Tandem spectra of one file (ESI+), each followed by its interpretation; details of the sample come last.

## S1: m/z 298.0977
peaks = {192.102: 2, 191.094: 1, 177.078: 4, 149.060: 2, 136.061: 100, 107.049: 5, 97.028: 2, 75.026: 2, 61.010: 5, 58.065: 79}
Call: [M+H]+ of C11H15N5O3S, probably 5'-methylthioadenosine, CSCC1OC(n2cnc3c(N)ncnc32)C(O)C1O.
Peak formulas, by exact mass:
- m/z 58.065 C3H8N+
- m/z 61.010 C2H5S+
- m/z 107.049 C7H7O+ (C4H9N5O2S lost)
- m/z 136.061 C5H6N5+ protonated adenine
Structure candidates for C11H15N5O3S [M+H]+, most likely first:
- 5'-methylthioadenosine, CSCC1OC(n2cnc3c(N)ncnc32)C(O)C1O, p=0.75
- none of these, p=0.25

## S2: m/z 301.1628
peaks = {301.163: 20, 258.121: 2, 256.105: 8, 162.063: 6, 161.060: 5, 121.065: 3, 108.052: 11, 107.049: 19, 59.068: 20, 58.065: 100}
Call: Fragments with one fitting formula: 107.049 C7H7O+, 58.065 C3H8N+. Formula: undetermined. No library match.

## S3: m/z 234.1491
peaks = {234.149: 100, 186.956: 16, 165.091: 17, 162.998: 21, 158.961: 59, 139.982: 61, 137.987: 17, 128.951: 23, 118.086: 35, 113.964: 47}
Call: Ion formula probably C14H20NO2+. Much of the strong signal is not assigned to this ion.

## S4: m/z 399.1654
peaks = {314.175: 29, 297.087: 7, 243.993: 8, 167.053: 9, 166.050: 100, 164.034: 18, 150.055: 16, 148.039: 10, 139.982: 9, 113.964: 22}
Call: Ion formula C19H27O9+; adduct and structure open. This scan alone may not settle the call. Much of the strong signal is not assigned to this ion.

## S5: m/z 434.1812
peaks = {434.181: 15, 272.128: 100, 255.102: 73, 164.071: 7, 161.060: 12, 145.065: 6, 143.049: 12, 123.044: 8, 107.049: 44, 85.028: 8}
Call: [M+H]+ of C22H27NO8; a weak lead is OCC1OC(Oc2ccc(CC3NCCc4cc(O)c(O)cc43)cc2)C(O)C(O)C1O or something close to it. Class: Isoquinolines and derivatives.
Peak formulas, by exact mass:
- m/z 85.028 C4H5O2+
- m/z 107.049 C7H7O+
- m/z 123.044 C7H7O2+
- m/z 143.049 C10H7O+
- m/z 145.065 C10H9O+
- m/z 161.060 C10H9O2+
- m/z 164.071 C9H10NO2+
- m/z 255.102 C16H15O3+ (C6H13NO5 lost)
- m/z 272.128 C16H18NO3+ (C6H10O5 lost)
- m/z 434.181 precursor
Structure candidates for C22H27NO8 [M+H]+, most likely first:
- OCC1OC(Oc2ccc(CC3NCCc4cc(O)c(O)cc43)cc2)C(O)C(O)C1O, p=0.53
- none of these, p=0.47

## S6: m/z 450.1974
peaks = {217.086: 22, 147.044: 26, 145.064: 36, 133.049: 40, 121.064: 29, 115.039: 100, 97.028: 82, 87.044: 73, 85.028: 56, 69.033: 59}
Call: Likely osmanthuside H, OCC1(O)COC(OCC2OC(OCCc3ccc(O)cc3)C(O)C(O)C2O)C1O or a close isomer (C19H28O11, [M+NH4]+). Class: Phenols.
Peak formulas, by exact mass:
- m/z 69.033 C4H5O+
- m/z 85.028 C4H5O2+
- m/z 87.044 C4H7O2+
- m/z 97.028 C5H5O2+
- m/z 115.039 C5H7O3+
- m/z 121.064 C8H9O+
- m/z 133.049 C5H9O4+
- m/z 145.064 C10H9O+
- m/z 147.044 C9H7O2+
- m/z 217.086 C13H13O3+

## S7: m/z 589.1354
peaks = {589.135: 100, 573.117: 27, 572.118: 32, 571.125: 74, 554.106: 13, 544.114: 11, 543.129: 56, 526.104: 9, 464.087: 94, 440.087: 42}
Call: Likely formula C32H20N4O8 ([M+H]+, ion C32H21N4O8+).
Peak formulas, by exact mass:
- m/z 440.087 C24H14N3O6+ (C8H7NO2 lost)
- m/z 464.087 C26H14N3O6+ (C6H7NO2 lost)
- m/z 526.104 C31H16N3O6+ (CH5NO2 lost)
- m/z 543.129 C31H19N4O6+ (CH2O2 lost)
- m/z 544.114 C31H18N3O7+ (CH3NO lost)
- m/z 571.125 C32H19N4O7+ (H2O lost)
- m/z 573.117 C32H19N3O8+•
- m/z 589.135 precursor

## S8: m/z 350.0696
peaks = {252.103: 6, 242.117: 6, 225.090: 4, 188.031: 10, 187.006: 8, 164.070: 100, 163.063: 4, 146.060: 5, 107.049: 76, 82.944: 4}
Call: Likely formula C16H15NO6S ([M+H]+, ion C16H16NO6S+).
Peak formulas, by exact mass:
- m/z 107.049 C7H7O+
- m/z 146.060 C9H8NO+
- m/z 164.070 C9H10NO2+ (C7H6O4S lost)
- m/z 187.006 C7H7O4S+ (C9H9NO2 lost)
- m/z 242.117 C15H16NO2+ (CO4S lost)

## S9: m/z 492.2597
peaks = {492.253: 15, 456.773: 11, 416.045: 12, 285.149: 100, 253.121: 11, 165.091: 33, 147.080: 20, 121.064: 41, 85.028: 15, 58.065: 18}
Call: Likely formula C26H37NO8 ([M+H]+, ion C26H38NO8+).
Peak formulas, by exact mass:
- m/z 58.065 C3H8N+
- m/z 85.028 C4H5O2+
- m/z 121.064 C8H9O+
- m/z 147.080 C10H11O+
- m/z 165.091 C10H13O2+
- m/z 253.121 C17H17O2+
- m/z 285.149 C18H21O3+
- m/z 492.253 precursor
Structure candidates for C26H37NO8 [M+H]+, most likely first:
- COc1cc(CCc2ccc(OC3OC(CO)C(O)C(O)C3O)cc2)c(CCN(C)C)cc1OC (in silico), p=0.17
- COc1ccc(CCN(C)C)c(CCc2ccc(OC3OC(CO)C(O)C(O)C3O)cc2)c1OC (in silico), p=0.04
- none of these, p=0.79

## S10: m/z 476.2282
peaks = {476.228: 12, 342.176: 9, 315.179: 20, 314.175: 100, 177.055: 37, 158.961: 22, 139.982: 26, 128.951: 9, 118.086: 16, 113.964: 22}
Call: Ion formula probably C25H34NO8+.
Peak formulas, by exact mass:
- m/z 118.086 C5H12NO2+
- m/z 139.982 CH2NO7+
- m/z 177.055 C10H9O3+
- m/z 314.175 C19H24NO3+ (C6H10O5 lost)
- m/z 476.228 precursor

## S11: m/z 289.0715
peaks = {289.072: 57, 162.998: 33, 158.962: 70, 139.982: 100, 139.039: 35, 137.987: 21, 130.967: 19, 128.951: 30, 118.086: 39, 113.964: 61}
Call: Ion formula C15H13O6+; adduct and structure open. This scan alone may not settle the call. Much of the strong signal is not assigned to this ion.

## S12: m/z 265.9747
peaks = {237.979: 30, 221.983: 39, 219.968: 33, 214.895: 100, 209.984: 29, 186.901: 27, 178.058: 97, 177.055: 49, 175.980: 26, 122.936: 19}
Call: Reads as inorganic or metal-containing ion.

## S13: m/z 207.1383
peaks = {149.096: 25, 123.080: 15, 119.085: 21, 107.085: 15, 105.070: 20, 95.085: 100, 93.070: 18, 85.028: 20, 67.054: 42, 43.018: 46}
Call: Ion formula probably C13H19O2+. This spectrum alone may not be enough to confirm it.
Peak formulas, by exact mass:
- m/z 43.018 C2H3O+ (C11H16O lost)
- m/z 67.054 C5H7+ (C8H12O2 lost)
- m/z 85.028 C4H5O2+ (C9H14 lost)
- m/z 93.070 C7H9+ (C6H10O2 lost)
- m/z 95.085 C7H11+ (C6H8O2 lost)
- m/z 105.070 C8H9+ (C5H10O2 lost)
- m/z 107.085 C8H11+ (C5H8O2 lost)
- m/z 119.085 C9H11+ (C4H8O2 lost)
- m/z 123.080 C8H11O+ (C5H8O lost)
- m/z 149.096 C10H13O+ (C3H6O lost)

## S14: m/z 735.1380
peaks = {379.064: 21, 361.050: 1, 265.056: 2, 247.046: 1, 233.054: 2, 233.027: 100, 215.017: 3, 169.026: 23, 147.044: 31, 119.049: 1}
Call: [2M+Na]+ of C15H16O10, probably Coumaroyl + C6H9O8, O=C(C=Cc1ccc(O)cc1)OC(C(=O)O)C(O)C(O)C(O)C(=O)O. Another ion of the same compound would help confirm this.
Peak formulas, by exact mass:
- m/z 147.044 C9H7O2+ coumaroyl acylium
- m/z 169.026 C9H6NaO2+
- m/z 233.027 C6H10NaO8+

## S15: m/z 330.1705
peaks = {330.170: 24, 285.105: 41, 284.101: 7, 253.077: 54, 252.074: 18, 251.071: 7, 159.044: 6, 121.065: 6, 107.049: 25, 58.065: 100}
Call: Likely formula C19H24NO4 ([M]+, ion C19H24NO4+).
Peak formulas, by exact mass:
- m/z 58.065 C3H8N+
- m/z 107.049 C7H7O+
- m/z 121.065 C8H9O+
- m/z 159.044 C10H7O2+ (C9H17NO2 lost)
- m/z 330.170 precursor
Structure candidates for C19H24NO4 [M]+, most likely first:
- COc1c(O)cc2c(c1O)C(Cc1ccc(O)cc1)[N+](C)(C)CC2 (in silico), p=0.04
- COc1cc2c(c(O)c1O)C(Cc1ccc(O)cc1)[N+](C)(C)CC2 (in silico), p=0.03
- COc1c(O)cc2c(c1O)CC[N+](C)(C)C2Cc1ccc(O)cc1 (in silico), p=0.03
- none of these, p=0.90

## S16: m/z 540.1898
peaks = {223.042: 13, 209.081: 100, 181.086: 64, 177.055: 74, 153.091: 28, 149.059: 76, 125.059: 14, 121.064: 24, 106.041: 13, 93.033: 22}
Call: Fragments with one fitting formula: 125.059 C7H9O2+, 121.064 C8H9O+, 93.033 C6H5O+. Candidate ion formulas, none certain: C25H34NO10S+ 0.19; C19H35NNaO15+ 0.09. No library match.

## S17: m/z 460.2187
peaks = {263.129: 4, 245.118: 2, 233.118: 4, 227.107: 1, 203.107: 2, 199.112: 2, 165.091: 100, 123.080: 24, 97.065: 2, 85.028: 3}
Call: Ion formula probably C21H34NO10+.
Peak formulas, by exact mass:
- m/z 123.080 C8H11O+
- m/z 165.091 C10H13O2+

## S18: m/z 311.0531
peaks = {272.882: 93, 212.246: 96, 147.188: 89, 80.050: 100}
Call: Ion formula C15H12NaO6+; adduct and structure open. Another ion of the same compound would help confirm this. Much of the strong signal is not assigned to this ion.

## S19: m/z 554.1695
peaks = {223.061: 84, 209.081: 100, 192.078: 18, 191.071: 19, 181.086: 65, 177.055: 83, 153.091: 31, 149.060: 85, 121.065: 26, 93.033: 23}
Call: Fragments with one fitting formula: 153.091 C9H13O2+, 121.065 C8H9O+, 93.033 C6H5O+. Candidate ion formulas, none certain: C19H33NNaO16+ 0.16. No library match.

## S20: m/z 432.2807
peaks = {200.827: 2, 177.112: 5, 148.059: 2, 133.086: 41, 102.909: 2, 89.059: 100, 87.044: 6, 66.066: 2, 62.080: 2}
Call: [M+NH4]+ of C18H38O10, probably Nonaethylene glycol, OCCOCCOCCOCCOCCOCCOCCOCCOCCO.
Peak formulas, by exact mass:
- m/z 87.044 C4H7O2+
- m/z 89.059 C4H9O2+ (*CCOCCO)
- m/z 133.086 C6H13O3+ (*CCOCCOCCO)
- m/z 177.112 C8H17O4+ (*CCOCCOCCOCCO)
Structure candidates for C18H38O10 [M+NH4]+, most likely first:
- Nonaethylene glycol, OCCOCCOCCOCCOCCOCCOCCOCCOCCO, p=0.86
- none of these, p=0.14

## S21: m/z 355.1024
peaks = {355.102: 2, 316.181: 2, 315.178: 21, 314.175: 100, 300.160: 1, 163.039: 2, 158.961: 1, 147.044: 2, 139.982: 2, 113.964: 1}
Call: Ion formula C16H19O9+; adduct and structure open. This scan alone may not settle the call. Much of the strong signal is not assigned to this ion.

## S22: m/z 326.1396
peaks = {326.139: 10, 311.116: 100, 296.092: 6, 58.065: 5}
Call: Likely formula C19H19NO4 ([M+H]+, ion C19H20NO4+).
Peak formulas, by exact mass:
- m/z 58.065 C3H8N+
- m/z 296.092 C17H14NO4+ (C2H6 lost)
- m/z 311.116 C18H17NO4+•
- m/z 326.139 precursor

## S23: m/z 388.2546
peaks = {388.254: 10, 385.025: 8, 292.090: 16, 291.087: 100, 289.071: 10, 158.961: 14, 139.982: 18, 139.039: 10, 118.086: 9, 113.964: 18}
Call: Ion formula C16H38NO9+; adduct and structure open. This scan alone may not settle the call. Much of the strong signal is not assigned to this ion.

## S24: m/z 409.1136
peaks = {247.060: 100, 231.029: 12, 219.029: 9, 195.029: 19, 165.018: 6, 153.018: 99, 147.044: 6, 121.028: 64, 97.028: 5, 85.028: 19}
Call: [M+H]+ of C19H20O10; a weak lead is O=C(c1ccc(O)cc1)c1c(O)cc(OC2OC(CO)C(O)C(O)C2O)cc1O or something close to it. Class: Organooxygen compounds.
Peak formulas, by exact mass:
- m/z 85.028 C4H5O2+
- m/z 97.028 C5H5O2+
- m/z 121.028 C7H5O2+
- m/z 147.044 C9H7O2+
- m/z 153.018 C7H5O4+
- m/z 165.018 C8H5O4+
- m/z 195.029 C9H7O5+
- m/z 219.029 C11H7O5+ (C8H14O5 lost)
- m/z 231.029 C12H7O5+ (C7H14O5 lost)
- m/z 247.060 C13H11O5+ (C6H10O5 lost)

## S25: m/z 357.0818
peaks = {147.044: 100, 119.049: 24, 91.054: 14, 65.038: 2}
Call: [M+H]+ of C15H16O10, probably Coumaroyl + C6H9O8, O=C(C=Cc1ccc(O)cc1)OC(C(=O)O)C(O)C(O)C(O)C(=O)O.
Peak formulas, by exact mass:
- m/z 91.054 C7H7+ benzyl/tropylium
- m/z 119.049 C8H7O+ (*C=Cc1ccc(O)cc1)
- m/z 147.044 C9H7O2+ coumaroyl acylium
Structure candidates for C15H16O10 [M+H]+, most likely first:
- Coumaroyl + C6H9O8, O=C(C=Cc1ccc(O)cc1)OC(C(=O)O)C(O)C(O)C(O)C(=O)O, p=0.80
- none of these, p=0.20

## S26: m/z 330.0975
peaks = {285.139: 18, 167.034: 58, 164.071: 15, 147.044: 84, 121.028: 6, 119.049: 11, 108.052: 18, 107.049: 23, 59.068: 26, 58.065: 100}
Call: Fragments with one fitting formula: 107.049 C7H7O+, 58.065 C3H8N+. Formula: undetermined. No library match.

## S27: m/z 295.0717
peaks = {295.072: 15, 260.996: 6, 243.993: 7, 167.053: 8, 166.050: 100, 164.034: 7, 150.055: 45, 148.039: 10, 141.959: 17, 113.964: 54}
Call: Ion formula C16H11N2O4+; adduct and structure open. This scan alone may not settle the call.

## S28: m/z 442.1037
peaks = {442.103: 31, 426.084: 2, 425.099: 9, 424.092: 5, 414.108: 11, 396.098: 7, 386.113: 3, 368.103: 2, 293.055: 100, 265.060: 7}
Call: Ion formula probably C24H16N3O6+.
Peak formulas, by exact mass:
- m/z 265.060 C15H9N2O3+ (C9H7NO3 lost)
- m/z 293.055 C16H9N2O4+ (C8H7NO2 lost)
- m/z 396.098 C23H14N3O4+ (CH2O2 lost)
- m/z 414.108 C23H16N3O5+ (CO lost)
- m/z 424.092 C24H14N3O5+ (H2O lost)
- m/z 442.103 precursor

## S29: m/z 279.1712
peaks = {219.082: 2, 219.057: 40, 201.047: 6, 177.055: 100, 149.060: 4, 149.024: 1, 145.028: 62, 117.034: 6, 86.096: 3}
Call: [M+H]+ of C15H22N2O3, probably Feruloylcadaverine, COc1cc(C=CC(=O)NCCCCCN)ccc1O.
Peak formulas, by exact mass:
- m/z 117.034 C8H5O+ (C7H18N2O2 lost)
- m/z 145.028 C9H5O2+ (C6H18N2O lost)
- m/z 177.055 C10H9O3+ feruloyl acylium
Structure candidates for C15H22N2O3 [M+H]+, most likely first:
- Feruloylcadaverine, COc1cc(C=CC(=O)NCCCCCN)ccc1O, p=0.70
- none of these, p=0.30

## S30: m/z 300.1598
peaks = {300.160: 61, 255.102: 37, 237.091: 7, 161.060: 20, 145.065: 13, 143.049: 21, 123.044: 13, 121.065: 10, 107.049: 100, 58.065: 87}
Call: [M]+ of C18H22NO3, probably C[N+]1(C)CCc2cc(O)c(O)cc2C1Cc1ccc(O)cc1.
Peak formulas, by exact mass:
- m/z 58.065 C3H8N+ dimethyliminium
- m/z 107.049 C7H7O+ hydroxybenzyl
- m/z 121.065 C8H9O+ (C10H13NO2 lost)
- m/z 123.044 C7H7O2+ (C11H15NO lost)
- m/z 143.049 C10H7O+ (C8H15NO2 lost)
- m/z 145.065 C10H9O+ (C8H13NO2 lost)
- m/z 161.060 C10H9O2+ (C8H13NO lost)
- m/z 237.091 C16H13O2+ (C2H9NO lost)
- m/z 255.102 C16H15O3+ (C2H7N lost)
- m/z 300.160 precursor
Structure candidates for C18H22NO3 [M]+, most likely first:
- C[N+]1(C)CCc2cc(O)c(O)cc2C1Cc1ccc(O)cc1, p=0.74
- none of these, p=0.26
